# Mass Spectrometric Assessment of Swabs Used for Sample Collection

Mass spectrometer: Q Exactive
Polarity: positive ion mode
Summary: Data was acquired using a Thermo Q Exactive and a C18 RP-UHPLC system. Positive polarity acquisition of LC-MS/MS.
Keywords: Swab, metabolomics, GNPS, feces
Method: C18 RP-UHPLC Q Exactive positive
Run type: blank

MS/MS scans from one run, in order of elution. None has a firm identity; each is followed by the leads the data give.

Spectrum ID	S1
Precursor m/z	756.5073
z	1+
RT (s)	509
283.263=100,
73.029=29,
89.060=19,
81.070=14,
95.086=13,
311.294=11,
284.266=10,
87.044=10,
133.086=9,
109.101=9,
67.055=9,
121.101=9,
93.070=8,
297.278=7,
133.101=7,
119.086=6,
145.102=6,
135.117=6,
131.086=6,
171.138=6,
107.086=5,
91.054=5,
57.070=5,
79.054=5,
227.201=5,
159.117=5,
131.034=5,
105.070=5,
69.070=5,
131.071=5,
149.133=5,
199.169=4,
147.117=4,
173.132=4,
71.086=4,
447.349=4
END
Fragments with one fitting formula: 171.138 C10H19O2+, 159.117 C12H15+, 145.102 C11H13+, 135.117 C10H15+, 131.086 C10H11+, 121.101 C9H13+, 119.086 C9H11+, 109.101 C8H13+, 107.086 C8H11+, 95.086 C7H11+, 93.070 C7H9+, 91.054 C7H7+, 89.060 C4H9O2+, 87.044 C4H7O2+, 81.070 C6H9+, 79.054 C6H7+, 73.029 C3H5O2+, 67.055 C5H7+, 57.070 C4H9+. Commonly read as 89.060 (polyethylene glycol unit), though other structures fit.

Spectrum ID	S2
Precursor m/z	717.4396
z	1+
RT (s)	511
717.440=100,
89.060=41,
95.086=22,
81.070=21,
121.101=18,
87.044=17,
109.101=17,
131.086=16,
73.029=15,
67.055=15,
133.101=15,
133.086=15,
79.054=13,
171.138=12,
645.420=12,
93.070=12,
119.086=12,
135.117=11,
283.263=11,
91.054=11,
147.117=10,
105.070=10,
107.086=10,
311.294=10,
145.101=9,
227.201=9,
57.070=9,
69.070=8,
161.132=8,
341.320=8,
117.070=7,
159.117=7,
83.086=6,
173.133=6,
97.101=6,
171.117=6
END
Tentative formulas, best first: C37H65O13+ (score 0.20, explains 100%). Fragments with one fitting formula: 173.133 C13H17+, 171.138 C10H19O2+, 171.117 C13H15+, 161.132 C12H17+, 159.117 C12H15+, 147.117 C11H15+, 145.101 C11H13+, 135.117 C10H15+, 131.086 C10H11+, 121.101 C9H13+, 119.086 C9H11+, 117.070 C9H9+, 109.101 C8H13+, 107.086 C8H11+, 105.070 C8H9+, 97.101 C7H13+, 95.086 C7H11+, 93.070 C7H9+, 91.054 C7H7+, 89.060 C4H9O2+, 87.044 C4H7O2+, 83.086 C6H11+, 81.070 C6H9+, 79.054 C6H7+, 73.029 C3H5O2+, 69.070 C5H9+, 67.055 C5H7+, 57.070 C4H9+. Commonly read as 91.054 (benzyl or tropylium), 89.060 (polyethylene glycol unit), though other structures fit.

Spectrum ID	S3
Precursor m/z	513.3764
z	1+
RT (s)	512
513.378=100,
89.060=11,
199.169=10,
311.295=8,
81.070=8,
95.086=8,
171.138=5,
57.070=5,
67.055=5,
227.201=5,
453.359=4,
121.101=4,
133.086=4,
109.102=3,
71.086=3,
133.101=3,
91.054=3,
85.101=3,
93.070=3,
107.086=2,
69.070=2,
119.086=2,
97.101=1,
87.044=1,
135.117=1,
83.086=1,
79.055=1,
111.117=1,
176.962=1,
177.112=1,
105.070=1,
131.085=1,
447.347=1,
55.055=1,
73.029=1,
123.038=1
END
Tentative formulas, best first: C29H53O7+ (score 0.31, explains 100%). Fragments with one fitting formula: 171.138 C10H19O2+, 135.117 C10H15+, 131.085 C10H11+, 121.101 C9H13+, 119.086 C9H11+, 111.117 C8H15+, 109.102 C8H13+, 107.086 C8H11+, 105.070 C8H9+, 97.101 C7H13+, 95.086 C7H11+, 93.070 C7H9+, 91.054 C7H7+, 89.060 C4H9O2+, 87.044 C4H7O2+, 85.101 C6H13+, 83.086 C6H11+, 81.070 C6H9+, 79.055 C6H7+, 73.029 C3H5O2+, 71.086 C5H11+, 69.070 C5H9+, 67.055 C5H7+, 57.070 C4H9+, 55.055 C4H7+. Commonly read as 91.054 (benzyl or tropylium), 89.060 (polyethylene glycol unit), though other structures fit.

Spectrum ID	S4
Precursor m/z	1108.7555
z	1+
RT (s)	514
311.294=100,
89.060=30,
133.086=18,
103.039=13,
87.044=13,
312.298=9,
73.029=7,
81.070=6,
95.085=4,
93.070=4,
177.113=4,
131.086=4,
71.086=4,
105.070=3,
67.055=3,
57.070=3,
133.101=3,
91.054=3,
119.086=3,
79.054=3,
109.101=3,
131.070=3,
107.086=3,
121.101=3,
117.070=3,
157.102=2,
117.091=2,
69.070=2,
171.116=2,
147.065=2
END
Fragments with one fitting formula: 103.039 C4H7O3+, 89.060 C4H9O2+, 87.044 C4H7O2+, 81.070 C6H9+, 73.029 C3H5O2+. Commonly read as 89.060 (polyethylene glycol unit), though other structures fit.

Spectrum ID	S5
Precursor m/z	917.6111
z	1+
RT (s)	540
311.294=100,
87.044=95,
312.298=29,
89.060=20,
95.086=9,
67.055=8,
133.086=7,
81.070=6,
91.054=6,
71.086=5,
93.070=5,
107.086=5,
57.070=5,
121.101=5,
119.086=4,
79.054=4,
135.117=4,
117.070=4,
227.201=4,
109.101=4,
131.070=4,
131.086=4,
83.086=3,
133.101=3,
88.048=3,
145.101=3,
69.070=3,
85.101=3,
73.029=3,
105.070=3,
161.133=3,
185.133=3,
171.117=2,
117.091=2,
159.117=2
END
Fragments with one fitting formula: 107.086 C8H11+, 95.086 C7H11+, 93.070 C7H9+, 91.054 C7H7+, 89.060 C4H9O2+, 87.044 C4H7O2+, 81.070 C6H9+, 71.086 C5H11+, 67.055 C5H7+. Commonly read as 89.060 (polyethylene glycol unit), though other structures fit.

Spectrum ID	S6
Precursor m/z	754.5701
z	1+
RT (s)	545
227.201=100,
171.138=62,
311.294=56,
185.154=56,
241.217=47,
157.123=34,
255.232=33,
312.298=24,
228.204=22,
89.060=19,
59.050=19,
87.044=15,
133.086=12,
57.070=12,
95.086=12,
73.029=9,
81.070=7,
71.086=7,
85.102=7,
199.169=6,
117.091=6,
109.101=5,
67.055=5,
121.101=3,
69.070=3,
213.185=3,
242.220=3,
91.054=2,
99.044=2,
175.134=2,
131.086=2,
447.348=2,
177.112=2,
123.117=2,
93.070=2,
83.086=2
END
Fragments with one fitting formula: 171.138 C10H19O2+, 157.123 C9H17O2+, 117.091 C6H13O2+, 109.101 C8H13+, 95.086 C7H11+, 89.060 C4H9O2+, 87.044 C4H7O2+, 85.102 C6H13+, 81.070 C6H9+, 73.029 C3H5O2+, 71.086 C5H11+, 59.050 C3H7O+, 57.070 C4H9+. Commonly read as 89.060 (polyethylene glycol unit), though other structures fit.

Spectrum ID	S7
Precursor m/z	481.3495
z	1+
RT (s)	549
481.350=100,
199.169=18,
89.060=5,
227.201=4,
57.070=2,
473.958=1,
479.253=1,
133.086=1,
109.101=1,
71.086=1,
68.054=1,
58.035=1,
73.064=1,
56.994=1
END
Tentative formulas, best first: C26H50NaO6+ (score 0.24, explains 79%). Fragments with one fitting formula: 109.101 C8H13+, 89.060 C4H9O2+, 71.086 C5H11+, 57.070 C4H9+. Commonly read as 89.060 (polyethylene glycol unit), though other structures fit.

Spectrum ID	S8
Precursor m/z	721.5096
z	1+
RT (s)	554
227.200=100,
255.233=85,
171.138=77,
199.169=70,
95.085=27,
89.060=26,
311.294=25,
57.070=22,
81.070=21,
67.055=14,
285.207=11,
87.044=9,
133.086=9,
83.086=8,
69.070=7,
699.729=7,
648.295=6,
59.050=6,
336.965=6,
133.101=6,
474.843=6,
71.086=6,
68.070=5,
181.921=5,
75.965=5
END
Tentative formulas, best first: C38H73O12+ (score 0.67, explains 92%). Top candidate: [M+H]+ of C38H72O12. If C38H73O12+: peaks explained: 311.294 C20H39O2+, 285.207 C16H29O4+, 255.233 C16H31O2+, 227.200 C14H27O2+, 199.169 C12H23O2+, 171.138 C10H19O2+, 95.085 C7H11+, 89.060 C4H9O2+, 87.044 C4H7O2+, 83.086 C6H11+, 81.070 C6H9+, 71.086 C5H11+, 69.070 C5H9+, 67.055 C5H7+, 59.050 C3H7O+, 57.070 C4H9+.

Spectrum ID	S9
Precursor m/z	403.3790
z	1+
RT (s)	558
89.060=100,
227.201=58,
57.070=43 C4H9+,
151.097=34 C6H15O4+,
71.086=31 C5H11+,
133.086=18,
171.139=18 C10H19O2+,
85.102=17 C6H13+,
255.233=11,
69.070=8 C5H9+,
81.070=8 C6H9+,
97.101=8 C7H13+,
95.086=7 C7H11+,
109.101=4,
107.070=4,
228.204=3,
83.086=3,
205.016=3,
339.327=3,
193.930=2,
67.055=2,
187.104=2,
171.835=2,
361.121=2,
140.053=2
END
[M+H]+ of C24H50O4; a weak lead is 2-[2-(2-octadecoxyethoxy)ethoxy]ethanol, CCCCCCCCCCCCCCCCCCOCCOCCOCCO or something close to it. Likely class: Organooxygen compounds. Confidence 0.68.
Chance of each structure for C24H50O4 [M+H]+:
  2-[2-(2-octadecoxyethoxy)ethoxy]ethanol, CCCCCCCCCCCCCCCCCCOCCOCCOCCO 0.68
  not listed 0.32

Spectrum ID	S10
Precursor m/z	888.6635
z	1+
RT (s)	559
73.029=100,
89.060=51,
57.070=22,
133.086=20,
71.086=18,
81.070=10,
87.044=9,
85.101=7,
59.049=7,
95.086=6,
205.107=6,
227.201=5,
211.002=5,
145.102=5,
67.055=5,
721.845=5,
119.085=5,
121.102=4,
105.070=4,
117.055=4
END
Fragments with one fitting formula: 145.102 C11H13+, 95.086 C7H11+, 89.060 C4H9O2+, 87.044 C4H7O2+, 85.101 C6H13+, 81.070 C6H9+, 73.029 C3H5O2+, 71.086 C5H11+, 67.055 C5H7+, 59.049 C3H7O+, 57.070 C4H9+. Commonly read as 89.060 (polyethylene glycol unit), though other structures fit.

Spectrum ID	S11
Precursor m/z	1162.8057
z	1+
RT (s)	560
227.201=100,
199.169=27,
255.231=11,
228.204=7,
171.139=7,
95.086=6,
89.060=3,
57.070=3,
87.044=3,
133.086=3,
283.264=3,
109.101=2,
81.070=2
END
Fragments with one fitting formula: 171.139 C10H19O2+, 95.086 C7H11+.
